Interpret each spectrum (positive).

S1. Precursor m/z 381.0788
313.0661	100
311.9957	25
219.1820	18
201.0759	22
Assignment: Reads as inorganic or metal-containing ion. This scan alone may not settle the call. Confidence 0.78. Retention 386 s. CE 35.

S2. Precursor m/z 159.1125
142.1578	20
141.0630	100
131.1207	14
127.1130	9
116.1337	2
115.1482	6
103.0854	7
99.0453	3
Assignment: Ion formula C7H15N2O2+; adduct and structure open. This scan alone may not settle the call. Some main peaks are unassigned, so the spectrum may be mixed. Retention 422 s. CE 35.

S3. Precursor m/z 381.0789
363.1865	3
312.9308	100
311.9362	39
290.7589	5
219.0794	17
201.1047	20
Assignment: Reads as inorganic or metal-containing ion. Confidence 0.80. Retention 383 s. CE 35.

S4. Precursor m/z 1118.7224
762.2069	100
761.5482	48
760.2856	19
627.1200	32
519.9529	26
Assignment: Tentative composition C60H96N9O11+. Another ion of the same compound would help confirm this. Some main peaks are unassigned, so the spectrum may be mixed. Retention 412 s. CE 35.

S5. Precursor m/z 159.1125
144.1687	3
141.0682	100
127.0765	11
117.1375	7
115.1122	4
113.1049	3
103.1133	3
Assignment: Ion formula C7H15N2O2+; adduct and structure open. This scan alone may not settle the call. Some main peaks are unassigned, so the spectrum may be mixed. Retention 424 s. CE 35.

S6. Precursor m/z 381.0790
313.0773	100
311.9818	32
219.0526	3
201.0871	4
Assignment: Reads as inorganic or metal-containing ion. This scan alone may not settle the call. Confidence 0.78. Retention 404 s. CE 35.

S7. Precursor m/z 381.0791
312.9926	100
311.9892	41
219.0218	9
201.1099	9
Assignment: Reads as inorganic or metal-containing ion. This scan alone may not settle the call. Confidence 0.78. Retention 400 s. CE 35.

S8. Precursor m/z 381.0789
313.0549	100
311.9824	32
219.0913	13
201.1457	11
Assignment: Reads as inorganic or metal-containing ion. This scan alone may not settle the call. Confidence 0.78. Retention 395 s. CE 35.

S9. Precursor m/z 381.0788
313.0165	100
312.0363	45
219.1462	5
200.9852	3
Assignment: Reads as inorganic or metal-containing ion. This scan alone may not settle the call. Confidence 0.78. Retention 406 s. CE 35.

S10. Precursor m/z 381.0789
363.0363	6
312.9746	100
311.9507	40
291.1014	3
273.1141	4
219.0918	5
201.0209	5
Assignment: Reads as inorganic or metal-containing ion. This scan alone may not settle the call. Confidence 0.78. Retention 381 s. CE 35.

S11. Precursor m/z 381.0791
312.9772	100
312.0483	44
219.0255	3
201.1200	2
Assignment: Reads as inorganic or metal-containing ion. This scan alone may not settle the call. Confidence 0.78. Retention 407 s. CE 35.

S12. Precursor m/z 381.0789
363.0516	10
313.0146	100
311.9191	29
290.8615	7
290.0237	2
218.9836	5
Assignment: Reads as inorganic or metal-containing ion. This scan alone may not settle the call. Confidence 0.78. Retention 378 s. CE 35.

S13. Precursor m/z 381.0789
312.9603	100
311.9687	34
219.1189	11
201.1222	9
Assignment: Reads as inorganic or metal-containing ion. Confidence 0.65. Retention 398 s. CE 35.

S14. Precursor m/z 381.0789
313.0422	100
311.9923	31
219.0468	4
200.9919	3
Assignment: Reads as inorganic or metal-containing ion. This scan alone may not settle the call. Confidence 0.78. Retention 402 s. CE 35.

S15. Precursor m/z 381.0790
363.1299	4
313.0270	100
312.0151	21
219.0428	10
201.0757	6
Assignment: Reads as inorganic or metal-containing ion. This scan alone may not settle the call. Confidence 0.78. Retention 382 s. CE 35.

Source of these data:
Species named by the depositors: Brassica oleracea var. capitata
Mass spectrometer: LTQ-FT (Thermo Fisher Scientific)
Sample metadata: organism: Brassica oleracea var. capitata; tissue: leaf; cultivar: Kinkei201gou
Dataset: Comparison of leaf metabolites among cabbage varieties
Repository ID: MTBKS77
